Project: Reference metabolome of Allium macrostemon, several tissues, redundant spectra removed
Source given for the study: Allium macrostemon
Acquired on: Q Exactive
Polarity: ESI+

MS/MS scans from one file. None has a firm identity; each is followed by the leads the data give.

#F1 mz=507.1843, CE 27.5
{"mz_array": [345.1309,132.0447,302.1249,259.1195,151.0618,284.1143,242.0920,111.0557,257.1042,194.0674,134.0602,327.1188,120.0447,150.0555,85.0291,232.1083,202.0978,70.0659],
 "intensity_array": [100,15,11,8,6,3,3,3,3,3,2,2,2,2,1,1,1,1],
 "ann": ["C17H22NaO6+ loss of C6H10O5","","","","","","","","","","","","","","","","",""]}
Call: Best ion formula, uncertain: C23H32NaO11+.

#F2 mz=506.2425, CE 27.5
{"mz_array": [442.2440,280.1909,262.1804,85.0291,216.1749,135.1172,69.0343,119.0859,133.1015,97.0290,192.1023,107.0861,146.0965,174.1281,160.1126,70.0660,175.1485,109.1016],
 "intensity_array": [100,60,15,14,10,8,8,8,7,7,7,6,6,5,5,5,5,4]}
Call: Candidate ion formulas, none certain: C23H40NO9S+, score 0.24. Low-mass fragments fit 174.1281 C12H16N+, 160.1126 C11H14N+, 146.0965 C10H12N+, 135.1172 C10H15+, 133.1015 C10H13+, 119.0859 C9H11+, 107.0861 C8H11+, 97.0290 C5H5O2+.

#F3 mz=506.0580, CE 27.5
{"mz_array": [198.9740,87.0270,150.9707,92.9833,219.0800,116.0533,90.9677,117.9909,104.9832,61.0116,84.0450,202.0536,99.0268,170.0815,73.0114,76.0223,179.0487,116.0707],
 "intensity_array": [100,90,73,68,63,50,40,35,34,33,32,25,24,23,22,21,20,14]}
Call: Low-mass fragments fit 170.0815 C8H12NO3+, 116.0707 C5H10NO2+.
